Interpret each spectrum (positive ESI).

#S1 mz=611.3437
108.0809/17 C7H10N+
126.0917/4
150.0915/36 C9H12NO+
151.0949/3
166.0864/4 C9H12NO2+
168.1021/100 C9H14NO2+
169.1053/10
180.1021/10 C10H14NO2+
233.1654/3
275.1755/19 C16H23N2O2+
276.1789/3
293.1860/52 C16H25N2O3+
294.1898/9
Annotation: Tentative composition C33H47N4O7+. Class: Tetrapyrroles and derivatives. Estimated probability 0.85. It comes off at 3.9 min.

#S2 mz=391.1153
57.0704/11 C4H9+
71.0859/16 C5H11+
81.0700/3
83.0858/2
91.8919/3
95.0856/3
99.0441/3
109.1012/3
119.0857/2
125.0962/2
135.0807/3
137.0602/2
149.0236/100 C8H5O3+
150.0267/7
155.1069/2
167.0340/10 C8H7O4+
189.1124/2
391.1154/47 precursor
Annotation: Likely formula C21H20O6 ([M+Na]+, ion C21H20NaO6+). Estimated probability 0.87. It comes off at 3.9 min.
Possible structures for C21H20O6 [M+Na]+ (probability): curcumin, COc1cc(C=CC(=O)CC(=O)C=Cc2ccc(O)c(OC)c2)ccc1O, p=0.18 | none of these, p=0.82

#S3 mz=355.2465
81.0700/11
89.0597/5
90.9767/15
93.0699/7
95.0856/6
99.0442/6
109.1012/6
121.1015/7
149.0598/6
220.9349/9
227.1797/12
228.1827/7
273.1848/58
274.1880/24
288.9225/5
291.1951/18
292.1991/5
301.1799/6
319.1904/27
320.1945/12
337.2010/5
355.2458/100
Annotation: Ion formula C18H36NaO5+; adduct and structure open. Another ion of the same compound would help confirm this. It comes off at 4.0 min.

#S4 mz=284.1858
59.0496/41 C3H7O+
67.0546/8 C5H7+
81.0700/13 C6H9+
91.0542/8 C7H7+ (loss of C8H19NO4)
91.8917/11
93.0700/19 C7H9+ (loss of C8H17NO4)
95.0856/12 C7H11+ (loss of C8H15NO4)
99.0440/9 C5H7O2+ (loss of C10H19NO2)
99.0805/7 C6H11O+ (loss of C9H15NO3)
101.0597/8 C5H9O2+ (loss of C10H17NO2)
105.0336/21 C7H5O+ (loss of C8H21NO3)
107.0856/14 C8H11+ (loss of C7H15NO4)
109.1016/10 C8H13+ (loss of C7H13NO4)
117.0912/12 C6H13O2+ (loss of C9H13NO2)
121.1013/19 C9H13+ (loss of C6H13NO4)
133.1013/13 C10H13+ (loss of C5H13NO4)
135.1171/9 C10H15+ (loss of C5H11NO4)
163.0753/100
164.0788/9
231.1750/7
249.1483/9 C15H21O3+ (loss of H2O + NH3)
249.1851/41
Annotation: Likely formula C15H22O4 ([M+NH4]+, ion C15H26NO4+). Estimated probability 0.84. It comes off at 4.0 min.

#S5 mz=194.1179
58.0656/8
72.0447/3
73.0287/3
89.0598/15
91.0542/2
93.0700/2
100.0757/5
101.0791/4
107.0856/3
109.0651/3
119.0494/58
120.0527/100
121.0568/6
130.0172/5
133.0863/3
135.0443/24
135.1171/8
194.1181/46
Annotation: Ion formula C11H16NO2+; adduct and structure open. A better scan would help confirm this. It comes off at 4.0 min.

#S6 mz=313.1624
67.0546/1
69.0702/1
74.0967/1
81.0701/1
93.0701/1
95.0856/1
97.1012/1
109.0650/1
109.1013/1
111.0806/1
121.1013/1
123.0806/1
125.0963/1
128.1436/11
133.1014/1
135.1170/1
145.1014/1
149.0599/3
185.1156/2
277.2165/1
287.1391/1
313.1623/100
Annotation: Ion formula C14H26NaO6+; adduct and structure open. Another ion of the same compound would help confirm this. It comes off at 3.9 min.

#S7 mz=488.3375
69.0702/14 C5H9+
70.0655/31 C4H8N+
81.0700/11 C6H9+
95.0855/13 C7H11+
100.0758/11 C5H10NO+
107.0857/12 C8H11+
109.0648/11 C7H9O+
109.1012/12 C8H13+
121.0650/20 C8H9O+
121.1014/16 C9H13+
125.0964/14 C8H13O+
161.1325/36 C12H17+
165.0907/12 C10H13O2+
255.2111/10 C19H27+
271.2058/71 C19H27O+
272.2098/17
381.2796/36 C26H37O2+ (loss of C3H9NO3)
382.2818/13
410.3057/22 C27H40NO2+ (loss of C2H6O3)
428.3166/100 C27H42NO3+ (loss of C2H4O2)
429.3198/31
488.3367/57 precursor
Annotation: Likely formula C29H45NO5 ([M+H]+, ion C29H46NO5+). Class: Steroids and steroid derivatives. Estimated probability 0.88. It comes off at 4.0 min.

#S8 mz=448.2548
79.0544/6 C6H7+
81.0701/8 C6H9+
95.0857/6 C7H11+
97.1014/13 C7H13+
99.0441/4 C5H7O2+
105.0700/4 C8H9+
123.0806/26 C8H11O+
125.0964/21 C8H13O+
141.0914/8 C8H13O2+
153.0908/5 C9H13O2+
169.0861/5 C9H13O3+
171.1017/7 C9H15O3+
187.0971/10 C9H15O4+
189.1129/21 C9H17O4+
225.1123/5 C12H17O4+
227.1279/100 C12H19O4+
228.1315/14
243.1229/16 C12H19O5+
245.1388/19 C12H21O5+
413.2171/34 C21H33O8+ (loss of H2O + NH3)
414.2209/9
430.3326/4
Annotation: Tentative composition C21H38NO9+. It comes off at 3.9 min.

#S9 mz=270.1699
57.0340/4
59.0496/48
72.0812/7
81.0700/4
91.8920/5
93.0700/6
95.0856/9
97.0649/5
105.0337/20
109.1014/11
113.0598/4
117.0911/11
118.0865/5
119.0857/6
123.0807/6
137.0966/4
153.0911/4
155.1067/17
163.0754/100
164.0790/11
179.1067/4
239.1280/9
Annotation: Tentative formulas, best first: C14H24NO4+, score 0.72. Under C14H24NO4+: fragments: 239.1280 C13H19O4+, 155.1067 C9H15O2+, 137.0966 C9H13O+, 123.0807 C8H11O+, 119.0857 C9H11+, 117.0911 C6H13O2+, 109.1014 C8H13+, 105.0337 C7H5O+, 97.0649 C6H9O+, 95.0856 C7H11+, 93.0700 C7H9+, 59.0496 C3H7O+, 57.0340 C3H5O+. It comes off at 3.9 min.

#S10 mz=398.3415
57.0704/8 C4H9+
67.0546/8 C5H7+
70.0655/33 C4H8N+
81.0336/11 C5H5O+
81.0701/16 C6H9+
89.0598/20
91.8926/9
93.0700/10 C7H9+
95.0493/9 C6H7O+
95.0856/15 C7H11+
99.0441/14
111.0807/7 C7H11O+
121.1013/9 C9H13+
125.0962/7 C8H13O+
131.0857/8 C10H11+
155.0704/12
163.1334/7
173.0811/8
327.2331/14
363.3004/24
381.3123/11
398.3420/100 precursor
Annotation: [M+H]+ of C27H43NO; best candidate, uncertain: Solanidine, CC1CCC2C(C)C3C(CC4C5CC=C6CC(O)CCC6(C)C5CCC43C)N2C1. Class: Steroids and steroid derivatives. A better scan would help confirm this. Estimated probability 0.61. It comes off at 4.0 min.
Possible structures for C27H43NO [M+H]+ (probability): Solanidine, CC1CCC2C(C)C3C(CC4C5CC=C6CC(O)CCC6(C)C5CCC43C)N2C1, p=0.61 | CC1CCC2C(C)C3CCC4=C5CCC6CC(O)CCC6(C)C5CC4C3CN2C1 (in silico), p=0.04 | none of these, p=0.35

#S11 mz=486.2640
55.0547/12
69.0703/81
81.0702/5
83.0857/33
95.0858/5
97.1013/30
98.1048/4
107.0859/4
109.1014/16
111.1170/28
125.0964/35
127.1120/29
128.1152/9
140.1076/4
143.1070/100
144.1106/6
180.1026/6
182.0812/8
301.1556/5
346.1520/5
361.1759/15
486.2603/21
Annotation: Tentative formulas, best first: C31H36NO4+, score 0.71. The first would be C31H35NO4 as [M+H]+. Under C31H36NO4+: peaks explained: 182.0812 C9H12NO3+, 180.1026 C10H14NO2+, 143.1070 C8H15O2+, 140.1076 C8H14NO+, 127.1120 C8H15O+, 125.0964 C8H13O+, 111.1170 C8H15+, 109.1014 C8H13+, 107.0859 C8H11+, 97.1013 C7H13+, 95.0858 C7H11+, 83.0857 C6H11+, 81.0702 C6H9+, 69.0703 C5H9+, 55.0547 C4H7+. It comes off at 3.9 min.

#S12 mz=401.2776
71.0495/2 C4H7O+
81.0700/2 C6H9+
95.0490/1 C6H7O+
95.0855/2 C7H11+
99.0439/2 C5H7O2+
101.0597/1 C5H9O2+
103.0392/1 C4H7O3+
107.0855/3 C8H11+
109.1014/2 C8H13+
119.0858/1 C9H11+
123.0809/2 C8H11O+
123.1167/1 C9H15+
125.0963/2 C8H13O+
133.1016/2 C10H13+
135.0810/1 C9H11O+
141.0912/1 C8H13O2+
159.1166/1 C12H15+
165.0916/1 C10H13O2+
171.1017/1 C9H15O3+
179.1068/1 C11H15O2+
325.8710/1
401.2774/100 precursor
Annotation: Likely formula C22H38N2O3 ([M+Na]+, ion C22H38N2NaO3+). Another ion of the same compound would help confirm this. Estimated probability 0.80. It comes off at 4.0 min.

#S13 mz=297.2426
67.0546/75 C5H7+
69.0703/25 C5H9+
81.0700/100 C6H9+
83.0857/17 C6H11+
85.1013/30 C6H13+
93.0700/21 C7H9+
95.0855/90 C7H11+
97.1013/21 C7H13+
107.0857/22 C8H11+ (loss of C10H22O3)
109.1012/46 C8H13+ (loss of C10H20O3)
113.0962/40 C7H13O+ (loss of C11H20O2)
121.1014/31 C9H13+ (loss of C9H20O3)
123.0807/17 C8H11O+ (loss of C10H22O2)
123.1170/35 C9H15+ (loss of C9H18O3)
131.0860/18 C10H11+ (loss of C8H22O3)
133.1014/23 C10H13+ (loss of C8H20O3)
135.1171/19 C10H15+ (loss of C8H18O3)
137.1328/24 C10H17+ (loss of C8H16O3)
149.1327/26 C11H17+ (loss of C7H16O3)
173.1328/18
261.2218/26 C18H29O+ (loss of 2 H2O)
279.2319/77 C18H31O2+ (loss of H2O)
Annotation: Tentatively the lipid FA 18:1;O2 (C18H34O4, [M+H-H2O]+). Estimated probability 0.54. It comes off at 4.0 min.

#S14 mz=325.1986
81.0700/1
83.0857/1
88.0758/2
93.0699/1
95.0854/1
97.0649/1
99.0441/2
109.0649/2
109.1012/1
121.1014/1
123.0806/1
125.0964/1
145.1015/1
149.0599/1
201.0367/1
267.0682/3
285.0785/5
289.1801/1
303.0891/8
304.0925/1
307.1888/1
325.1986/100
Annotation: Ion formula C16H30NaO5+; adduct and structure open. Another ion of the same compound would help confirm this. It comes off at 3.9 min.

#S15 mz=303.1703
86.0966/9 C5H12N+
90.9767/38
93.0700/10 C7H9+
95.0856/10 C7H11+
97.0649/14 C6H9O+
99.0441/14 C5H7O2+
107.0856/8 C8H11+ (loss of C9H12N2O3)
109.1013/8 C8H13+ (loss of C9H10N2O3)
113.0599/9 C6H9O2+ (loss of C11H14N2O)
121.1014/11 C9H13+ (loss of C8H10N2O3)
124.0759/9 C7H10NO+ (loss of C10H13NO2)
125.0964/11 C8H13O+ (loss of C9H10N2O2)
127.0757/8 C7H11O2+ (loss of C10H12N2O)
133.1016/8 C10H13+ (loss of C7H10N2O3)
166.0864/13 C9H12NO2+ (loss of C8H11NO)
180.1022/62 C10H14NO2+ (loss of C7H9NO)
243.1494/79 C15H19N2O+ (loss of C2H4O2)
244.1525/12
249.1850/32
250.1886/8
267.1958/8
303.1705/100 precursor
Annotation: Likely formula C17H22N2O3 ([M+H]+, ion C17H23N2O3+). A better scan would help confirm this. Estimated probability 0.84. It comes off at 4.0 min.
Possible structures for C17H22N2O3 [M+H]+ (probability): CCC1=C(C)C(=O)NC1=Cc1[nH]c(C)c(CCC(=O)O)c1C, p=0.23 | none of these, p=0.77

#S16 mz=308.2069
55.0547/6 C4H7+
57.0704/6 C4H9+
89.0598/33 C4H9O2+
101.0599/9 C5H9O2+
101.0963/7 C6H13O+
107.0704/16 C4H11O3+
109.1014/3
111.0442/16 C6H7O2+ (loss of C8H23NO4)
126.1278/5
129.0549/6 C6H9O3+ (loss of C8H21NO3)
145.1226/23 C8H17O2+ (loss of C6H13NO4)
155.0705/26 C8H11O3+ (loss of C6H19NO3)
157.0858/4 C8H13O3+ (loss of C6H17NO3)
163.1329/59 C8H19O3+ (loss of C6H11NO3)
164.1366/4
173.0811/100
174.0846/8
217.1072/10
255.1590/7 C14H23O4+ (loss of 2 H2O + NH3)
273.1700/5 C14H25O5+ (loss of H2O + NH3)
287.1167/7
305.1279/4
Annotation: Ion formula C14H30NO6+; adduct and structure open. Estimated probability 1.00. It comes off at 3.9 min.

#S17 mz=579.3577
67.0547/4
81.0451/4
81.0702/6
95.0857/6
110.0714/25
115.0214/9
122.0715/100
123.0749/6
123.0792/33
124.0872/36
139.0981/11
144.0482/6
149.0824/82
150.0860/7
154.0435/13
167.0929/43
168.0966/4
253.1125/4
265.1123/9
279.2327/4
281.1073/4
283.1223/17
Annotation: Tentative formulas, best first: C30H51N4O5S+, score 0.58. The first would be C30H50N4O5S as [M+H]+. Under C30H51N4O5S+: peaks explained: 283.1223 C12H19N4O2S+, 279.2327 C18H31O2+, 265.1123 C12H17N4OS+, 253.1125 C11H17N4OS+, 167.0929 C7H11N4O+, 154.0435 C6H8N3S+, 149.0824 C7H9N4+, 144.0482 C6H10NOS+, 139.0981 C6H11N4+, 124.0872 C6H10N3+, 122.0715 C6H8N3+, 115.0214 C5H7OS+, 110.0714 C5H8N3+, 95.0857 C7H11+, 81.0702 C6H9+, 81.0451 C4H5N2+, 67.0547 C5H7+. It comes off at 3.9 min.

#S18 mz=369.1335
117.0336/2
145.0286/31 C9H5O2+
146.0320/3
161.0598/3
177.0548/100 C10H9O3+ feruloyl acylium
178.0581/11
Annotation: [M+H]+ of C21H20O6, probably curcumin, COc1cc(C=CC(=O)CC(=O)C=Cc2ccc(O)c(OC)c2)ccc1O. Class: Diarylheptanoids. Estimated probability 0.86. It comes off at 3.9 min.
Possible structures for C21H20O6 [M+H]+ (probability): curcumin, COc1cc(C=CC(=O)CC(=O)C=Cc2ccc(O)c(OC)c2)ccc1O, p=0.86 | COc1ccc(C=CC(=O)CC(=O)C=Cc2cccc(O)c2OC)cc1O, p=0.03 | none of these, p=0.11

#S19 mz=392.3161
81.0701/20 C6H9+
93.0700/11 C7H9+
95.0855/19 C7H11+
107.0856/20 C8H11+
109.1013/20 C8H13+
121.1013/14 C9H13+
133.1014/12 C10H13+
135.1171/18 C10H15+
147.1170/18 C11H15+
149.0235/61 C8H5O3+
149.1327/16 C11H17+
150.0269/12
161.1326/17 C12H17+
163.1481/11 C12H19+
175.1483/11 C13H19+
201.1643/11 C15H21+ (loss of C9H21NO3)
215.1796/14 C16H23+ (loss of C8H19NO3)
357.2789/76 C24H37O2+ (loss of H2O + NH3)
358.2819/22
374.3055/100 C24H40NO2+ (loss of H2O)
375.3085/28
392.3161/29 precursor
Annotation: [M+H]+ of C24H41NO3; a weak lead is CC(CCC(=O)O)C1CCC2C3C(O)CC4CC(N)CCC4(C)C3CCC12C or something close to it. Class: Steroids and steroid derivatives. Estimated probability 0.51. It comes off at 4.0 min.
Possible structures for C24H41NO3 [M+H]+ (probability): CC(CCC(=O)O)C1CCC2C3C(O)CC4CC(N)CCC4(C)C3CCC12C, p=0.12 | CC(CCC(=O)O)C1CCC2C3CCC4CC(N)CCC4(C)C3CC(O)C12C, p=0.08 | none of these, p=0.80

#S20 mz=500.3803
57.0340/7 C3H5O+
59.0496/100 C3H7O+
60.0530/3
99.0805/2
115.0755/4
117.0912/32 C6H13O2+
118.0947/2
175.1331/10 C9H19O3+
233.1749/4
Annotation: [M+NH4]+ of C24H50O9, probably PPG (8), CC(O)COC(C)COC(C)COC(C)COC(C)COC(C)COC(C)COC(C)CO. Class: Organooxygen compounds. Estimated probability 0.72. It comes off at 4.0 min.
Possible structures for C24H50O9 [M+NH4]+ (probability): PPG (8), CC(O)COC(C)COC(C)COC(C)COC(C)COC(C)COC(C)COC(C)CO, p=0.72 | CC(O)COC(C)COC(C)COC(C)COCC(C)OCC(C)OCC(C)OCC(C)O, p=0.06 | none of these, p=0.22

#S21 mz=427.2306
59.0496/20 C3H7O+
81.0702/9 C6H9+
83.0493/15 C5H7O+
89.0598/18 C4H9O2+
91.8923/9
93.0700/14 C7H9+
95.0492/10 C6H7O+
95.0857/11 C7H11+
107.0858/10 C8H11+
119.0859/14 C9H11+
125.0963/15 C8H13O+
127.0757/11 C7H11O2+
133.0863/9 C6H13O3+
136.0762/11
147.1172/11 C11H15+
151.1121/14 C10H15O+
159.0441/14 C10H7O2+
159.1169/9 C12H15+
180.1022/13
211.0941/10 C9H16NaO4+
275.1278/12
427.2302/100 precursor
Annotation: Tentative composition C20H36NaO8+. A better scan would help confirm this. Estimated probability 0.73. It comes off at 3.9 min.

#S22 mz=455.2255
55.0547/1 C4H7+
69.0702/2 C5H9+
81.0702/2 C6H9+
83.0856/1
93.0700/1
97.1013/4 C7H13+
107.0856/2 C8H11+
109.1016/1
125.0964/9 C8H13O+
133.1014/1
143.1069/1
168.1017/1
171.1018/4 C9H15O3+
189.1124/7 C9H17O4+
206.8329/1
211.0943/33 C9H16NaO4+
212.0977/3
245.1382/6 C12H21O5+
246.1416/1
267.1204/22 C12H20NaO5+ (loss of C9H16O4)
268.1235/2
455.2252/100 precursor
Annotation: Tentative composition C21H36NaO9+. It comes off at 4.0 min.

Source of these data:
Species: Homo sapiens
MS platform: Q Exactive
Study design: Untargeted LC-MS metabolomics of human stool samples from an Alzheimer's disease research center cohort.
Material: stool
Project: U19 Stanford ADRC Samples
